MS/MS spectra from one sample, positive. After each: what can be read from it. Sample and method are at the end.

Spectrum(spectrumId="S1", precursorCharge="1+", precMz=361.2222, MZ=[95.0855, 289.1797, 271.1690, 195.1018, 279.1957, 325.2012, 261.1853, 137.0961, 121.1012, 81.0699, 109.1012, 93.0699, 113.0958, 243.1751, 119.0855, 343.2118, 133.1014, 307.1899, 205.0859, 107.0857, 57.0704, 99.0805, 125.0962, 83.0857, 111.0805, 67.0546, 197.1173, 251.2010, 71.0859, 69.0703, 149.0959, 91.0544, 297.2055, 161.0964, 165.0913, 179.1066], intensity=[100, 74, 56, 55, 52, 50, 43, 43, 42, 42, 39, 38, 37, 36, 34, 33, 30, 30, 29, 28, 26, 26, 25, 25, 24, 23, 22, 22, 22, 21, 21, 20, 20, 20, 19, 19], label=["C7H11+", "C18H25O3+", "C18H23O2+", "C11H15O3+", "C17H27O3+", "C18H29O5+", "C17H25O2+", "C9H13O+", "C9H13+", "C6H9+", "C8H13+", "C7H9+", "C7H13O+", "C17H23O+", "C9H11+", "C18H31O6+", "C10H13+", "C18H27O4+", "", "C8H11+", "C4H9+", "C6H11O+", "C8H13O+", "C6H11+", "C7H11O+", "C5H7+", "C11H17O3+", "C16H27O2+", "C5H11+", "C5H9+", "C10H13O+", "C7H7+", "C17H29O4+", "C11H13O+", "C10H13O2+", "C11H15O2+"])
ID: Tentative composition C18H33O7+. (p = 0.58). tR 3.3 min.
Ranked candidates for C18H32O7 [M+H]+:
- CJ-13, CCCCCCCCCCCCC(C(=O)O)C(O)(CC(=O)O)C(=O)O 0.19
- 3-hydroxypentadecane-1,3,4-tricarboxylic acid, CCCCCCCCCCCC(C(=O)O)C(O)(CCC(=O)O)C(=O)O 0.04
- other 0.77

Spectrum(spectrumId="S2", precursorCharge="1+", precMz=337.1646, MZ=[281.0994, 337.1639, 57.0704, 177.0917, 217.0867, 101.0600, 205.0866, 83.0494, 115.0754, 81.0700, 123.1174, 259.1336, 296.1480, 58.0657, 102.0916, 121.0654, 202.1077, 69.0340, 233.0816, 145.0654, 273.1029, 80.9483, 277.1430, 149.0959, 211.7597, 55.0547, 101.0539, 69.0699, 55.9318, 53.0068, 67.0156], intensity=[100, 68, 33, 31, 20, 18, 17, 15, 15, 15, 9, 6, 6, 6, 6, 6, 6, 5, 5, 5, 5, 5, 5, 4, 4, 4, 4, 4, 3, 3, 3], label=["", "C18H25O6+ (precursor)", "C4H9+", "C11H13O2+", "C13H13O3+", "C5H9O2+", "C12H13O3+", "C5H7O+", "C6H11O2+", "C6H9+", "C9H15+", "C16H19O3+", "", "", "", "C8H9O+", "", "C4H5O+", "C13H13O4+", "C10H9O+", "", "", "C16H21O4+", "C10H13O+", "", "", "", "", "", "", ""])
ID: Likely formula C18H24O6 ([M+H]+, ion C18H25O6+). This scan alone may not settle the call. (p = 0.82). tR 3.2 min.

Spectrum(spectrumId="S3", precursorCharge="1+", precMz=462.2126, MZ=[133.0648, 119.0856, 134.0684, 69.0339, 311.1635, 147.0654, 149.0604, 107.0856, 129.0548, 312.1673, 83.0494, 111.0443, 89.0595, 59.0497, 133.0853, 80.9480, 95.0859, 69.0702, 123.1172, 311.1143, 327.1964, 64.9142, 279.1231, 362.3993, 458.1917, 70.0654, 57.0703, 121.0648, 58.9409], intensity=[100, 24, 18, 12, 9, 5, 5, 4, 4, 3, 3, 3, 3, 3, 3, 3, 3, 3, 3, 3, 3, 2, 2, 2, 2, 2, 2, 2, 2], label=["C9H9O+", "C9H11+", "", "C4H5O+", "C20H23O3+", "C6H11O4+", "C9H9O2+", "", "", "", "", "", "", "", "", "", "", "", "", "", "", "", "", "", "", "", "", "", ""])
ID: Likely formula C24H28O8 ([M+NH4]+, ion C24H32NO8+). (p = 0.81). tR 3.2 min.

Spectrum(spectrumId="S4", precursorCharge="1+", precMz=378.2489, MZ=[289.1796, 343.2120, 325.2009, 95.0856, 271.1693, 307.1893, 195.1018, 279.1958, 261.1848, 243.1740, 137.0964, 251.2009, 113.0961, 81.0699, 297.2061, 121.1011, 109.1014, 205.0862, 99.0804, 67.0545, 179.1071, 197.1177, 83.0856, 119.0860, 133.1012, 95.0491, 71.0858, 125.0963, 93.0700, 57.0704, 165.0916, 149.0966, 177.0917, 123.1169, 163.1122, 97.1012], intensity=[100, 81, 67, 53, 49, 49, 46, 39, 38, 30, 25, 24, 23, 22, 21, 20, 19, 19, 19, 18, 17, 17, 17, 16, 16, 16, 15, 15, 14, 14, 13, 13, 12, 12, 12, 12], label=["C18H25O3+", "C18H31O6+", "C18H29O5+", "C7H11+", "", "C18H27O4+", "C11H15O3+", "C17H27O3+", "C17H25O2+", "C17H23O+", "C9H13O+", "C16H27O2+", "C7H13O+", "C6H9+", "C17H29O4+", "C9H13+", "C8H13+", "C12H13O3+", "C6H11O+", "C5H7+", "C11H15O2+", "C11H17O3+", "C6H11+", "C9H11+", "C10H13+", "C6H7O+", "C5H11+", "C8H13O+", "C7H9+", "C4H9+", "C10H13O2+", "C10H13O+", "C11H13O2+", "C9H15+", "C11H15O+", "C7H13+"])
ID: Likely formula C18H32O7 ([M+NH4]+, ion C18H36NO7+). This scan alone may not settle the call. (p = 0.77). tR 3.3 min.

Spectrum(spectrumId="S5", precursorCharge="1+", precMz=330.1908, MZ=[115.0391, 123.1170, 190.0710, 81.0701, 57.0703, 268.2275, 72.0811, 172.0605, 95.0857, 101.0709, 74.0604, 100.0757, 121.1010, 330.1887, 285.2534, 275.2009, 85.0648, 67.0547, 109.1011, 119.0858, 101.0234, 293.2115, 189.0919, 276.2036, 83.0857, 277.2172, 125.0963, 55.0549, 165.0915, 93.0696, 107.0858, 105.0698, 79.0545, 133.1017, 294.2145, 135.1171], intensity=[100, 53, 42, 26, 18, 18, 16, 14, 13, 11, 11, 10, 10, 8, 8, 8, 5, 5, 4, 4, 4, 4, 4, 4, 4, 4, 3, 3, 3, 3, 3, 3, 3, 3, 3, 3], label=["C5H7O3+", "C9H15+", "C7H12NO5+", "C6H9+", "C4H9+", "", "C4H10N+", "C7H10NO4+", "C7H11+", "", "C3H8NO+", "C5H10NO+", "C9H13+", "C16H28NO6+ (precursor)", "", "", "C5H9O+", "C5H7+", "C8H13+", "C9H11+", "C4H5O3+", "", "", "", "", "", "", "", "", "", "", "", "", "", "", ""])
ID: Tentative composition C16H28NO6+. (p = 0.70). tR 3.3 min.

Spectrum(spectrumId="S6", precursorCharge="1+", precMz=211.1694, MZ=[95.0857, 109.1013, 152.1070, 81.0700, 175.1484, 67.0546, 133.1016, 168.0771, 69.0703, 55.0548, 83.0858, 57.0704, 93.0703, 119.0860, 107.0859, 111.0447, 147.1175, 157.0501, 193.1593, 151.1484, 97.1017, 151.1123, 194.1189, 121.1020, 88.9529, 123.0806, 123.1171, 111.0804, 91.0546, 105.0701, 97.0651, 150.0672, 79.0547, 149.1331, 80.9483, 193.1232], intensity=[100, 73, 67, 59, 57, 53, 50, 40, 39, 38, 38, 37, 33, 29, 26, 25, 25, 23, 22, 22, 22, 21, 20, 19, 19, 19, 19, 18, 12, 12, 11, 11, 10, 10, 10, 10], label=["C7H11+", "C8H13+", "", "C6H9+", "C13H19+", "C5H7+", "C10H13+", "", "C5H9+", "C4H7+", "C6H11+", "C4H9+", "C7H9+", "", "C8H11+", "C6H7O2+", "C11H15+", "", "C13H21O+", "C11H19+", "C7H13+", "C10H15O+", "", "C9H13+", "", "C8H11O+", "C9H15+", "C7H11O+", "C7H7+", "C8H9+", "C6H9O+", "", "C6H7+", "C11H17+", "", ""])
ID: Likely the lipid FA 13:1;O (C13H24O3, [M+H-H2O]+). (p = 0.72). tR 3.2 min.

Spectrum(spectrumId="S7", precursorCharge="1+", precMz=331.2377, MZ=[161.1075, 331.2382, 233.1900, 124.9377, 197.0806, 259.1179, 99.0553, 179.0702, 81.0701, 109.1015, 57.0704, 95.0855, 137.0963, 123.1170, 277.2170, 135.1170, 169.0867, 80.9480, 233.1549, 149.0599, 123.0799, 121.1015, 79.0544, 286.0618, 88.0513, 85.0651, 71.0858, 67.0546, 93.0699], intensity=[100, 98, 29, 18, 17, 12, 11, 11, 10, 9, 9, 9, 5, 5, 5, 4, 4, 3, 3, 3, 3, 3, 3, 3, 3, 2, 2, 2, 2], label=["C10H13N2+", "C20H31N2O2+ (precursor)", "C16H25O+", "", "", "", "C4H7N2O+", "", "C6H9+", "C8H13+", "C4H9+", "C7H11+", "C9H13O+", "C9H15+", "C18H29O2+", "C10H15+", "", "", "", "", "", "", "", "", "", "", "", "", ""])
ID: Tentative composition C20H31N2O2+. (p = 0.69). tR 3.1 min.

Spectrum(spectrumId="S8", precursorCharge="1+", precMz=290.1964, MZ=[207.1746, 95.0856, 189.1639, 109.1012, 123.1168, 81.0701, 225.1845, 97.1012, 80.9480, 141.0911, 202.1075, 246.1852, 151.1483, 149.1330, 133.1016, 102.0916, 147.1169, 107.0857, 111.0808, 69.0703, 119.0853, 135.1171, 57.0704, 249.1286, 137.0965, 83.0859, 67.0548, 143.0942, 245.1547, 55.0549, 208.1777, 209.1900, 121.1014, 193.1946, 71.0859, 93.0699], intensity=[100, 65, 59, 43, 40, 37, 35, 25, 21, 21, 19, 18, 18, 18, 16, 15, 14, 14, 14, 13, 13, 13, 13, 13, 12, 12, 12, 8, 8, 7, 7, 7, 7, 7, 6, 5], label=["", "C7H11+", "", "C8H13+", "C9H15+", "C6H9+", "", "C7H13+", "", "C8H13O2+", "C9H16NO4+", "", "C11H19+", "C11H17+", "C10H13+", "C5H12NO+", "C11H15+", "C8H11+", "C7H11O+", "C5H9+", "C9H11+", "C10H15+", "C4H9+", "", "C9H13O+", "C6H11+", "C5H7+", "", "", "C4H7+", "", "", "C9H13+", "", "C5H11+", "C7H9+"])
ID: Tentative composition C14H28NO5+. This ion alone may not settle the call. (p = 0.74). tR 3.4 min.

Spectrum(spectrumId="S9", precursorCharge="1+", precMz=318.1698, MZ=[318.1697, 86.0965, 301.1066, 244.1712, 69.0706, 114.0921, 245.1180, 57.0707, 188.1080, 217.0872, 96.0811, 70.0657, 300.2319, 230.8819, 300.1597, 228.1968, 133.1011, 149.0978, 177.0920, 84.0810, 91.0546, 123.1174, 71.0860, 237.1867, 273.1087, 137.0970, 68.8891, 77.9095], intensity=[100, 44, 21, 11, 11, 11, 10, 9, 9, 9, 5, 4, 4, 4, 4, 3, 3, 3, 3, 3, 3, 3, 3, 3, 2, 2, 2, 2], label=["C18H24NO4+ (precursor)", "C5H12N+", "", "C16H22NO+", "C5H9+", "C6H12NO+", "C15H17O3+", "C4H9+", "C12H14NO+", "C13H13O3+", "C6H10N+", "C4H8N+", "", "", "C18H22NO3+", "", "C10H13+", "", "C11H13O2+", "C5H10N+", "C7H7+", "C9H15+", "C5H11+", "", "", "C9H13O+", "", ""])
ID: The ion is C18H24NO4+. This scan alone may not settle the call. (p = 0.97). tR 3.2 min.

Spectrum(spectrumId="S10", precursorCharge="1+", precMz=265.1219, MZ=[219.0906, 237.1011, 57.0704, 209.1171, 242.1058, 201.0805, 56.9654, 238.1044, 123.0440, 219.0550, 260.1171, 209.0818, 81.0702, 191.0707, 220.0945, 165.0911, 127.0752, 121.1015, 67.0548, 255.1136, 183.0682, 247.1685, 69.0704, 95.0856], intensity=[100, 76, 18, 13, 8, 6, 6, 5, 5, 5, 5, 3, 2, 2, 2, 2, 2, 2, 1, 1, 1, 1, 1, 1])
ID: Tentative composition C18H17O2+. This ion alone may not settle the call. Some main peaks are unassigned, so the spectrum may be mixed. tR 3.3 min.

Spectrum(spectrumId="S11", precursorCharge="1+", precMz=343.2120, MZ=[284.1528, 95.0855, 109.1013, 289.1803, 81.0701, 57.0704, 121.1011, 59.0609, 195.1018, 119.0860, 123.1169, 302.1646, 202.1080, 279.1964, 83.0857, 137.0964, 93.0702, 133.1014, 307.1900, 55.0549, 320.1299, 67.0545, 113.0961, 99.0804, 135.0806, 243.1741, 261.1846, 302.1213, 325.2018, 125.0967, 271.1693, 69.0704, 105.0702, 71.0860, 149.0964, 189.1121], intensity=[100, 93, 56, 54, 51, 44, 38, 37, 36, 35, 35, 30, 30, 29, 29, 27, 26, 25, 24, 16, 16, 16, 15, 15, 13, 13, 13, 13, 13, 12, 12, 12, 12, 12, 12, 12], label=["", "C7H11+", "C8H13+", "C18H25O3+", "C6H9+", "C4H9+", "C9H13+", "", "C11H15O3+", "C9H11+", "C9H15+", "", "", "C17H27O3+", "C6H11+", "C9H13O+", "C7H9+", "C10H13+", "C18H27O4+", "C4H7+", "", "C5H7+", "C7H13O+", "C6H11O+", "C9H11O+", "C17H23O+", "C17H25O2+", "", "C18H29O5+", "C8H13O+", "C18H23O2+", "C5H9+", "C8H9+", "C5H11+", "C10H13O+", "C9H17O4+"])
ID: Likely formula C18H30O6 ([M+H]+, ion C18H31O6+). This scan alone may not settle the call. (p = 0.80). tR 3.3 min.

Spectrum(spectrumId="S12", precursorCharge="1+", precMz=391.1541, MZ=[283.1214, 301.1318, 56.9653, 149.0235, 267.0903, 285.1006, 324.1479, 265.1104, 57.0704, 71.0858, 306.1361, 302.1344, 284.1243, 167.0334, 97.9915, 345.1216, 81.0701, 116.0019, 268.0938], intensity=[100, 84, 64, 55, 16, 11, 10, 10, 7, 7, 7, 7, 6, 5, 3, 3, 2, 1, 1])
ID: Fragments with one fitting formula: 71.0858 C5H11+, 57.0704 C4H9+. No confident formula. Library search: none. tR 3.3 min.

Spectrum(spectrumId="S13", precursorCharge="1+", precMz=259.1173, MZ=[197.0811, 240.1960, 241.1996, 179.0704, 95.0856, 169.0859, 194.1905, 137.0962, 107.0857, 109.1011, 81.0702, 179.1069, 177.1641, 121.1009, 133.0649, 83.0857, 151.0758, 105.0703, 57.0704, 97.1013, 198.0843, 195.1943, 69.0703, 127.0754, 67.0548, 138.1279, 109.0651, 123.0805, 153.0552, 97.0650, 55.0549, 93.0701, 71.0859, 240.1713, 222.1852, 135.0807], intensity=[100, 52, 19, 18, 16, 15, 14, 11, 9, 8, 8, 8, 7, 7, 7, 7, 6, 5, 5, 5, 5, 4, 4, 4, 3, 3, 3, 3, 3, 3, 3, 3, 3, 2, 2, 2], label=["C10H13O4+", "", "", "C10H11O3+", "C7H11+", "C9H13O3+", "", "C9H13O+", "C8H11+", "C8H13+", "C6H9+", "C11H15O2+", "", "C9H13+", "C9H9O+", "C6H11+", "C9H11O2+", "C8H9+", "C4H9+", "C7H13+", "", "", "", "", "", "", "", "", "", "", "", "", "", "", "", ""])
ID: Likely formula C12H18O6 ([M+H]+, ion C12H19O6+). (p = 0.79). tR 3.3 min.

Spectrum(spectrumId="S14", precursorCharge="1+", precMz=181.1223, MZ=[181.1224, 121.1011, 56.9653, 135.1169, 163.1124, 111.9682, 107.0857, 95.0856, 117.9905, 139.0753, 93.0699, 97.9913, 84.9600, 83.0858, 57.0704, 136.0014, 81.0701, 69.0703, 123.0804, 163.1492, 123.1170, 129.9789, 157.9741, 125.0604, 135.0813, 116.0022, 112.9668, 139.9883, 164.0822, 139.0981, 55.0548, 67.0545, 129.8482, 119.0860, 140.0681, 145.1025], intensity=[100, 28, 26, 23, 19, 18, 17, 12, 11, 11, 11, 10, 10, 10, 9, 9, 6, 5, 5, 5, 5, 5, 4, 4, 4, 4, 3, 3, 3, 3, 3, 3, 3, 3, 3, 3], label=["C11H17O2+ (precursor)", "C9H13+", "", "C10H15+", "C11H15O+", "", "C8H11+", "C7H11+", "", "C8H11O2+", "C7H9+", "", "", "C6H11+", "C4H9+", "", "C6H9+", "C5H9+", "C8H11O+", "", "C9H15+", "", "", "C7H9O2+", "C9H11O+", "", "", "", "", "", "C4H7+", "C5H7+", "", "C9H11+", "", ""])
ID: [M+H]+ of C11H16O2; best candidate, uncertain: Dihydroactinidiolide, CC1(C)CCCC2(C)OC(=O)C=C12. (p = 0.57). tR 3.2 min.
Ranked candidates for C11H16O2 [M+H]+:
- Dihydroactinidiolide, CC1(C)CCCC2(C)OC(=O)C=C12 0.57
- 6,6,8-trimethyl-2-oxabicyclo[3.3.1]non-7-en-3-one, CC1=CC(C)(C)C2CC(=O)OC1C2 0.03
- 5-(but-3-en-1-yl)-3-propylfuran-2(5H)-one, C=CCCC1C=C(CCC)C(=O)O1 0.03
- other 0.37

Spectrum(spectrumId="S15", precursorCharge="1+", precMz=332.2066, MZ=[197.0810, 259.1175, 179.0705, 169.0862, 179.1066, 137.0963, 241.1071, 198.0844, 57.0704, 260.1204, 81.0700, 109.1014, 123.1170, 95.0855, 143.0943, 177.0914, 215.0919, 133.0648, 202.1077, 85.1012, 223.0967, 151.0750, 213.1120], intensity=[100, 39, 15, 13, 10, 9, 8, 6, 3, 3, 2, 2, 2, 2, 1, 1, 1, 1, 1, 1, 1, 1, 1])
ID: Likely formula C16H26O6 ([M+NH4]+, ion C16H30NO6+). Some main peaks are unassigned, so the spectrum may be mixed. tR 3.2 min.

Spectrum(spectrumId="S16", precursorCharge="1+", precMz=279.1585, MZ=[221.1175, 57.0704, 223.0966, 279.1585, 237.1487, 193.0860, 219.1376, 59.0496, 149.0243, 205.0858, 163.0755, 167.1077, 222.1208, 250.8889, 232.8787, 95.0854, 238.1516, 151.0758, 81.0699, 237.1254, 123.1172, 195.1379, 224.1011, 84.9599, 67.0547, 177.0908, 251.1647, 58.0739, 194.0878, 257.1057, 214.8674, 121.1013, 207.0633, 181.0869, 149.1333, 109.1012], intensity=[100, 60, 58, 46, 44, 25, 8, 8, 8, 7, 7, 6, 5, 4, 4, 4, 3, 2, 2, 2, 2, 2, 2, 2, 2, 2, 2, 2, 2, 2, 1, 1, 1, 1, 1, 1], label=["C13H17O3+", "C4H9+", "C12H15O4+", "C16H23O4+ (precursor)", "C14H21O3+", "C11H13O3+", "C14H19O2+", "C3H7O+", "C8H5O3+", "C12H13O3+", "C10H11O2+", "C10H15O2+", "", "", "", "", "", "", "", "", "", "", "", "", "", "", "", "", "", "", "", "", "", "", "", ""])
ID: Likely formula C16H22O4 ([M+H]+, ion C16H23O4+). (p = 0.88). tR 3.2 min.

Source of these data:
Source given for the study: environmental samples
Instrument: Q Exactive
Preparation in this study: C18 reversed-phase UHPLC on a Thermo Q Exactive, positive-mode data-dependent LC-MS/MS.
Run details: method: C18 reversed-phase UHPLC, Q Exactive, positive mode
Project: EMP 500 Metabolomics
